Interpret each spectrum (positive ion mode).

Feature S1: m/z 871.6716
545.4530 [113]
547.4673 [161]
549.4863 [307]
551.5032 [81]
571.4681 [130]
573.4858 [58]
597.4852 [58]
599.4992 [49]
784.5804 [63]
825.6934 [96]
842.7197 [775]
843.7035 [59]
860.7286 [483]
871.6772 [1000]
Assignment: Tentative composition C55H92NaO6+. This ion alone may not settle the call. RT = 587 s

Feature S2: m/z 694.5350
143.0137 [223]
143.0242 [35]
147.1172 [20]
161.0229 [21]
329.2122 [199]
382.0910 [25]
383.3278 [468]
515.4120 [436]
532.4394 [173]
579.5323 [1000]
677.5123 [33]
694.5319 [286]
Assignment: The ion is C37H77NO8P+. RT = 579 s

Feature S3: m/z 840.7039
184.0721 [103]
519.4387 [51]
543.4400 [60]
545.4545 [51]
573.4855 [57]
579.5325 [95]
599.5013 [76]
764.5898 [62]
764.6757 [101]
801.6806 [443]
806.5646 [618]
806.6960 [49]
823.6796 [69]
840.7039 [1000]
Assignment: Tentative composition C53H94NO6+. Likely class: Glycerolipids. Estimated probability 0.74. RT = 580 s.
Peak assignments: 184.0721 C9H12O4+• | 519.4387 C33H59O4+ | 543.4400 C35H59O4+ | 545.4545 C35H61O4+ | 573.4855 C37H65O4+ | 579.5325 C37H71O4+ | 599.5013 C39H67O4+ | 764.6757 C47H90NO6+ (C6H4 lost) | 801.6806 C50H91NO6+• | 823.6796 C53H91O6+ (NH3 lost) | 840.7039 precursor

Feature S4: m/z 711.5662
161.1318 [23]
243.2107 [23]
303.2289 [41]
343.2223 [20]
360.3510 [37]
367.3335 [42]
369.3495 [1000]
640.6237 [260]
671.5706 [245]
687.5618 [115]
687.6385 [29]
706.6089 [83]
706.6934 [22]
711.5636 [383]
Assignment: Likely the lipid CE 20:4;O (C47H76O3, [M+Na]+). Estimated probability 0.81. RT = 556 s

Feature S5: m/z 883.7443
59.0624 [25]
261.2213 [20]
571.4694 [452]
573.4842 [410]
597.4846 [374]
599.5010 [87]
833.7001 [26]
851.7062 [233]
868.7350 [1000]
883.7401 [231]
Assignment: Tentative composition C55H99N2O6+. This ion alone may not settle the call. Estimated probability 0.75. RT = 590 s

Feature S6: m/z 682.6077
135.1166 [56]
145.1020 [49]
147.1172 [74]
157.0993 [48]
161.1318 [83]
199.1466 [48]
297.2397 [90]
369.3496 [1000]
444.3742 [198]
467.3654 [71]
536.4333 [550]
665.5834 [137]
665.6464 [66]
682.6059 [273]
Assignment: Likely the lipid CE 18:2;O (C45H76O3, [M+NH4]+). This scan alone may not settle the call. Estimated probability 0.79. RT = 581 s.
Peak assignments: 135.1166 C10H15+ | 147.1172 C11H15+ | 161.1318 C12H17+ | 199.1466 C15H19+ | 297.2397 C18H33O3+ | 369.3496 C27H45+ | 665.5834 C45H77O3+ (NH3 lost) | 682.6059 precursor

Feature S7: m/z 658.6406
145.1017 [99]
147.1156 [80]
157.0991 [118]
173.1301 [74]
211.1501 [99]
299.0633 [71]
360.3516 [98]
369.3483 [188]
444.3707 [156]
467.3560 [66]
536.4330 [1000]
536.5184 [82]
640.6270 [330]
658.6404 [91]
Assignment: Neutral losses: H2O to 640.6270. Small ions: 147.1156 C11H15+, 145.1017 C11H13+. RT = 568 s

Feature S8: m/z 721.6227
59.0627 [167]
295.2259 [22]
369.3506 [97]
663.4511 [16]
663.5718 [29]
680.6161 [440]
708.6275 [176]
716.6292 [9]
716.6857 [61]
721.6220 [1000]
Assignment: Tentative composition C47H81N2O3+. This ion alone may not settle the call. Estimated probability 0.65. RT = 570 s.
Peak assignments: 295.2259 C18H31O3+ | 369.3506 C27H45+ | 663.5718 C45H75O3+ (C2H6N2 lost) | 680.6161 C45H80N2O2+• | 721.6220 precursor

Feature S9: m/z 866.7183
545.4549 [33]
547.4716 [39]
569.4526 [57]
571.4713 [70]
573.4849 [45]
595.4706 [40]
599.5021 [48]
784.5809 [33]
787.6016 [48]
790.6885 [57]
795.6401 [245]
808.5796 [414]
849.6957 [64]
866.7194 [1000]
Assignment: Tentative composition C55H96NO6+. RT = 583 s

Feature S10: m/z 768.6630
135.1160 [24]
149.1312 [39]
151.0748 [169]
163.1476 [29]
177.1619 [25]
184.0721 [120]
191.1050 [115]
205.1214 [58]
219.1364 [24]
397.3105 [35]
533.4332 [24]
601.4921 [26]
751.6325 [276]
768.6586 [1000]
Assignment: Neutral losses: NH3 to 751.6325. Small ions: 163.1476 C12H19+, 149.1312 C11H17+, 135.1160 C10H15+. RT = 572 s

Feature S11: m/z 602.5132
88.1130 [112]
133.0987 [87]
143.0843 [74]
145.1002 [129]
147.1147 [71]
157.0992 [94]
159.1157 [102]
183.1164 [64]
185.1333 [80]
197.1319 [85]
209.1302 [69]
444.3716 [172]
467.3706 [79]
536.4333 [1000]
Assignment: Small ions: 159.1157 C12H15+, 145.1002 C11H13+, 143.0843 C11H11+. RT = 581 s

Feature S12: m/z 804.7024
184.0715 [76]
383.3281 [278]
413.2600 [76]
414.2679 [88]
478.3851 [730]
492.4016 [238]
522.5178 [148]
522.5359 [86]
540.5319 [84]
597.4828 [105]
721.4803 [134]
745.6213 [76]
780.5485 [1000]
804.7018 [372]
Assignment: Tentative composition C50H94NO6+. RT = 589 s

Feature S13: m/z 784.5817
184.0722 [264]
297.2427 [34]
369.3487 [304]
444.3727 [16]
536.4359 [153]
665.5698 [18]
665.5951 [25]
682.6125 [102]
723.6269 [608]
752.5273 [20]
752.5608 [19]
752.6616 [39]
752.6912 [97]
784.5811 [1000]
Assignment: Tentative composition C44H83NO8P+. RT = 582 s

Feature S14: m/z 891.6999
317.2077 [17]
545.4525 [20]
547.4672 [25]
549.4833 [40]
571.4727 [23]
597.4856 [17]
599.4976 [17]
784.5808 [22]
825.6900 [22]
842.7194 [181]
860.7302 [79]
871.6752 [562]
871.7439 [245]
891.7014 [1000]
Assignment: The ion is C55H96NaO7+. This ion alone may not settle the call. RT = 587 s

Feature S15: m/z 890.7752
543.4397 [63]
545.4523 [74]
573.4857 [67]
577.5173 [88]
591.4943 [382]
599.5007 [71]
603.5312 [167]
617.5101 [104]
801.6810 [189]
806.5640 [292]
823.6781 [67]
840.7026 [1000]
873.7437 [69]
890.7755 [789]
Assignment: The ion is C55H104NO7+. RT = 580 s

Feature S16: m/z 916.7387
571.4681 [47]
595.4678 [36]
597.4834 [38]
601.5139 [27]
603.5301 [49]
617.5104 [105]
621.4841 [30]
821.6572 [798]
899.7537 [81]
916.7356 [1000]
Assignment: Tentative composition C59H98NO6+. RT = 586 s.
Peak assignments: 571.4681 C37H63O4+ | 595.4678 C39H63O4+ | 597.4834 C39H65O4+ | 603.5301 C39H71O4+ | 617.5104 C39H69O5+ | 821.6572 C53H89O6+ (C6H9N lost) | 916.7356 precursor

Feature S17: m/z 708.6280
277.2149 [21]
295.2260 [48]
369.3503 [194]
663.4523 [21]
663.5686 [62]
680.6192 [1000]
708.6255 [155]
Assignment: The ion is C47H82NO3+. This scan alone may not settle the call. Some main peaks are unassigned, so the spectrum may be mixed. RT = 569 s

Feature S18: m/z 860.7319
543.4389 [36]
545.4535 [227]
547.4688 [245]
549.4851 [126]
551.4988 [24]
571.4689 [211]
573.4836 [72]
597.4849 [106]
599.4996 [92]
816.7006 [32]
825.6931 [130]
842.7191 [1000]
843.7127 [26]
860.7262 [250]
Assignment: Tentative composition C53H98NO7+. This ion alone may not settle the call. Estimated probability 0.76. RT = 587 s.
Peak assignments: 545.4535 C35H61O4+ | 547.4688 C35H63O4+ | 549.4851 C35H65O4+ | 571.4689 C37H63O4+ | 573.4836 C37H65O4+ | 599.4996 C39H67O4+ | 825.6931 C53H93O6+ (H2O + NH3 lost) | 842.7191 C53H96NO6+ (H2O lost) | 860.7262 precursor

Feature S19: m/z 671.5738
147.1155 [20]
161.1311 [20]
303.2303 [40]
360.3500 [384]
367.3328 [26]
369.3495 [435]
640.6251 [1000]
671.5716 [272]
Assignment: The ion is C47H75O2+. Some main peaks are unassigned, so the spectrum may be mixed. RT = 555 s

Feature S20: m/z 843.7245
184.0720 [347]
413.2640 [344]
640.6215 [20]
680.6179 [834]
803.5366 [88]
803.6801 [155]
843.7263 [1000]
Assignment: Tentative composition C49H100N2O6P+. This scan alone may not settle the call. RT = 552 s

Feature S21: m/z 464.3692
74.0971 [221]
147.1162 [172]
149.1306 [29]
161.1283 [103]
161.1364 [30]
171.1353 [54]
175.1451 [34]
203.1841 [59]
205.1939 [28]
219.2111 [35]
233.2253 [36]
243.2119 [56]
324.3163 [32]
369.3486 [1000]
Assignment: Small ions: 147.1162 C11H15+, 74.0971 C4H12N+. RT = 550 s

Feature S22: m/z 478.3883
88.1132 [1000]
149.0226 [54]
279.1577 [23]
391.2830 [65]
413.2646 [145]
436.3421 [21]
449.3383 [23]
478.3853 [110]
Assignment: Tentative composition C29H52NO4+. This scan alone may not settle the call. RT = 574 s

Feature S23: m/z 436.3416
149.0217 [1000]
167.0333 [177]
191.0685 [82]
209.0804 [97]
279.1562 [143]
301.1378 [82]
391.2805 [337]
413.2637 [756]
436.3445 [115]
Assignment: C26H46NO4+; most likely C26H42O4 as [M+NH4]+. No structure assigned. Likely class: Benzene and substituted derivatives. This scan alone may not settle the call. Estimated probability 0.80. RT = 574 s.
Peak assignments: 149.0217 C8H5O3+ | 167.0333 C8H7O4+ | 191.0685 C11H11O3+ | 209.0804 C11H13O4+ | 279.1562 C16H23O4+ (C10H23N lost) | 391.2805 C24H39O4+ (C2H7N lost) | 436.3445 precursor
Candidates for C26H42O4 [M+NH4]+, with the chance of each: Dinonyl phthalate, CCCCCCCCCOC(=O)c1ccccc1C(=O)OCCCCCCCCC (0.09) | Octyl decyl phthalate, CCCCCCCCCCOC(=O)c1ccccc1C(=O)OCCCCCCCC (0.04) | 1-O-heptyl 2-O-undecyl benzene-1,2-dicarboxylate, CCCCCCCCCCCOC(=O)c1ccccc1C(=O)OCCCCCCC (0.03) | bis(2-ethylheptyl) benzene-1,2-dicarboxylate, CCCCCC(CC)COC(=O)c1ccccc1C(=O)OCC(CC)CCCCC (0.03) | other (0.81)

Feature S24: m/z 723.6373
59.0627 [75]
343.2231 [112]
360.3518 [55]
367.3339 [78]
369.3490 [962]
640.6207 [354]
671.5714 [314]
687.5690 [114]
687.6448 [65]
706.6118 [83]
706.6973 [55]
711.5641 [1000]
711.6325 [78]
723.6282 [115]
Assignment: Tentative composition C47H83N2O3+. This ion alone may not settle the call. RT = 556 s

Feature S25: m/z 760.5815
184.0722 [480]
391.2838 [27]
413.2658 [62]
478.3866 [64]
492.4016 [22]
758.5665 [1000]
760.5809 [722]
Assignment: The ion is C42H83NO8P+. RT = 575 s

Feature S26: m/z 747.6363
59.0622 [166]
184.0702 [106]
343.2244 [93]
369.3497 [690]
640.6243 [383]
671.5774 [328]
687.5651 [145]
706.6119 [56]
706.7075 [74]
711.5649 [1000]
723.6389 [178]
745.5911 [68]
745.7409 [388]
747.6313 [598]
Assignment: Tentative composition C49H83N2O3+. This ion alone may not settle the call. RT = 556 s

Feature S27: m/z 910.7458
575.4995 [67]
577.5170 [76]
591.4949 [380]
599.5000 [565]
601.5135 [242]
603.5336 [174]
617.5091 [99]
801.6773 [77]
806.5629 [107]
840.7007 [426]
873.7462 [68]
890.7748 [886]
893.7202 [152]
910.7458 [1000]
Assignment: Tentative composition C57H100NO7+. Estimated probability 0.86. RT = 580 s.
Peak assignments: 575.4995 C37H67O4+ | 577.5170 C37H69O4+ | 591.4949 C37H67O5+ | 599.5000 C39H67O4+ | 601.5135 C39H69O4+ | 603.5336 C39H71O4+ | 617.5091 C39H69O5+ | 801.6773 C54H89O4+ (C3H11NO3 lost) | 840.7007 C53H94NO6+ (C4H6O lost) | 893.7202 C57H97O7+ (NH3 lost) | 910.7458 precursor

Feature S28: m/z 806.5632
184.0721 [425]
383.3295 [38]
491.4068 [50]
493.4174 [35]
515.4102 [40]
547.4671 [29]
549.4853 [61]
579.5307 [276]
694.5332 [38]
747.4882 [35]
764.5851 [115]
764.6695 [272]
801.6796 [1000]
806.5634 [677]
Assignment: Tentative composition C46H81NO8P+. This scan alone may not settle the call. Some main peaks are unassigned, so the spectrum may be mixed. RT = 580 s

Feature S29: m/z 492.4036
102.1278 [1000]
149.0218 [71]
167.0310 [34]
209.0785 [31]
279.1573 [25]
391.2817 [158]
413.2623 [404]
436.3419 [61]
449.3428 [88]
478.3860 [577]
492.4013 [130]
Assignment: Tentative composition C30H54NO4+. This scan alone may not settle the call. Estimated probability 0.87. RT = 575 s.
Peak assignments: 102.1278 C6H16N+ | 149.0218 C8H5O3+ | 391.2817 C24H39O4+ (C6H15N lost) | 436.3419 C26H46NO4+ (C4H8 lost) | 478.3860 C29H52NO4+ (CH2 lost) | 492.4013 precursor

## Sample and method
Source: Homo sapiens
Material: plasma
Project: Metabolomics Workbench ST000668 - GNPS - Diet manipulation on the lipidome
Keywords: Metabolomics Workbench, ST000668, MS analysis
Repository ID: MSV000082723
